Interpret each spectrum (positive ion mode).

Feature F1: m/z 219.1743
84.0808:4 88.0392:10 90.0546:4 90.9474:13 98.9866:4 116.9970:8 121.0646:70[C8H9O+ (C7H14 lost)] 130.0501:7 135.0075:9 135.0803:100[C9H11O+ (C6H12 lost)] 145.1009:4[C11H13+ (C4H10O lost)] 149.0961:11[C10H13O+ (C5H10 lost)] 154.9706:15 163.0752:4 172.9812:8 176.0706:13 177.9668:25 219.1743:8[C15H23O+ (precursor)]
Interpretation: Ion C15H23O+, likely [M+H]+ of C15H22O; structure open. Elutes at 5.1 min.
Ranked candidates for C15H22O [M+H]+: 11% Xanthorrhizol, CC(C)=CCCC(C)c1ccc(C)c(O)c1; 5% Curcuphenol, CC(C)=CCCC(C)c1ccc(C)cc1O; 5% 2-methyl-4-[(2R)-6-methylhept-5-en-2-yl]phenol, CC(C)=CCCC(C)c1ccc(O)c(C)c1; 79% not listed

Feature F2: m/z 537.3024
61.0401:1 69.0033:1 81.0705:1[C6H9+] 109.1011:2[C8H13+] 114.0660:4 126.0283:2 274.9408:2 279.0446:2 491.3561:2 519.2919:15[C27H44NaO8+ (H2O lost)] 537.3027:100[C27H46NaO9+ (precursor)]
Interpretation: Best ion formula, uncertain: C27H46NaO9+. Class: Steroids and steroid derivatives. Elutes at 5.1 min.

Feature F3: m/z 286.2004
61.0402:12 85.0285:38[C4H5O2+] 105.0700:4 107.0855:4[C8H11+] 119.0855:3 123.0804:4 133.0647:100[C9H9O+] 133.1010:7[C10H13+] 134.0681:12 173.0237:6 203.0222:3 207.0660:4 221.0327:18 225.0439:4 227.1282:4[C12H19O4+ (C3H9N lost)] 249.1849:5 263.0541:11 286.2005:13[C15H28NO4+ (precursor)]
Interpretation: Composition C15H28NO4+; not identified further. Class: Fatty Acyls. This scan alone may not settle the call. Elutes at 5.2 min.

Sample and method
Organism or sample type: Homo sapiens
MS platform: Q Exactive
Method: C18 RP-UHPLC, positive mode, Q Exactive
Material: urine
Clinical group: no diabetes, overweight
Project: IIN - Seed Urine Data
Tags: Urine, Diabetes, Human
MassIVE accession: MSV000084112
